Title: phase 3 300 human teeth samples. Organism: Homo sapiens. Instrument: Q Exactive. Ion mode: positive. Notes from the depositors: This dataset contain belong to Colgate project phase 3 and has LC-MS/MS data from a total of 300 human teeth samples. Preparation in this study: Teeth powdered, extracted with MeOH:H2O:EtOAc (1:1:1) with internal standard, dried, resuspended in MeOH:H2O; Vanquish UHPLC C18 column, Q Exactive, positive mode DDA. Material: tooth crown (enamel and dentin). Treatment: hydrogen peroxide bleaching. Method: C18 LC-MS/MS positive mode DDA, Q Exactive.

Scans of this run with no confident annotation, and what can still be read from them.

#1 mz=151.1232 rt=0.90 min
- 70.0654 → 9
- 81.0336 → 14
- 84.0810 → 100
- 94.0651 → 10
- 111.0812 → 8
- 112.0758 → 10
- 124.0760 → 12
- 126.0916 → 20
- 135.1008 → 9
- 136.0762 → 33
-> Ion formula probably C9H15N2+. Estimated probability 0.73.
Peak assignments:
- 70.0654 C4H8N+ (C5H7N lost)
- 84.0810 C5H10N+ (C4H5N lost)
- 94.0651 C6H8N+ (C3H7N lost)

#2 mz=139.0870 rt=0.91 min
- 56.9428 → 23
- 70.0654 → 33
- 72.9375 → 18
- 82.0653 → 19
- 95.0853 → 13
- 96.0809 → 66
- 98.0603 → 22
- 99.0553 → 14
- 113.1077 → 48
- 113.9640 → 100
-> Ion formula probably C7H11N2O+. Much of the strong signal is not assigned to this ion.

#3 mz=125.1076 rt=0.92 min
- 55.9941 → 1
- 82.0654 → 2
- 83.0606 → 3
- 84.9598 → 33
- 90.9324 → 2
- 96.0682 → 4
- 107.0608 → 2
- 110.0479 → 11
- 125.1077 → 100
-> Ion formula probably C7H13N2+. This scan alone may not settle the call.

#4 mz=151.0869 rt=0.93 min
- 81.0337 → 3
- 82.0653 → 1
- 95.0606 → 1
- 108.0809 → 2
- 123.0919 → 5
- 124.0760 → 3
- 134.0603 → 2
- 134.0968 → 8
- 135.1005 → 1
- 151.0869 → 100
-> Composition C8H11N2O+; not identified further. Possibly formed in the source. Estimated probability 1.00.
Peak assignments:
- 81.0337 C5H5O+ (C3H6N2 lost)
- 82.0653 C5H8N+ (C3H3NO lost)
- 95.0606 C5H7N2+ (C3H4O lost)
- 108.0809 C7H10N+ (HNCO lost)
- 123.0919 C7H11N2+ (CO lost)
- 124.0760 C7H10NO+ (HCN lost)
- 134.0603 C8H8NO+ (NH3 lost)
- 151.0869 C8H11N2O+ (precursor)

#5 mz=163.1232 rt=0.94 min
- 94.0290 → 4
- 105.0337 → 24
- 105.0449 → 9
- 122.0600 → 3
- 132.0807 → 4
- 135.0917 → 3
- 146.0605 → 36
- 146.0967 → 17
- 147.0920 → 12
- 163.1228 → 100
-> Composition C10H15N2+; not identified further. Possibly formed in the source.

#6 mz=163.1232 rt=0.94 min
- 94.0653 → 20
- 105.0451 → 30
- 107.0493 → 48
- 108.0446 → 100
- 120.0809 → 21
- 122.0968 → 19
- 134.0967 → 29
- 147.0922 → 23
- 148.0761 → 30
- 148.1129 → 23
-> Composition C10H15N2+; not identified further. Possibly formed in the source. Much of the strong signal is not assigned to this ion.

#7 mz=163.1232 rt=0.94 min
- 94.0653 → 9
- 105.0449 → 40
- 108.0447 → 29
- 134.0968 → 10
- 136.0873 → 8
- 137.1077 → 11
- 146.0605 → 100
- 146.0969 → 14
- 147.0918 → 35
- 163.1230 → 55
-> Composition C10H15N2+; not identified further. Possibly formed in the source.

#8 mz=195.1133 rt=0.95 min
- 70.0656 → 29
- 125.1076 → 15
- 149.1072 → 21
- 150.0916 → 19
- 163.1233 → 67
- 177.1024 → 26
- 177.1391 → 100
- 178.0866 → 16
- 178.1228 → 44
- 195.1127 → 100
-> Composition C10H15N2O2+; not identified further.
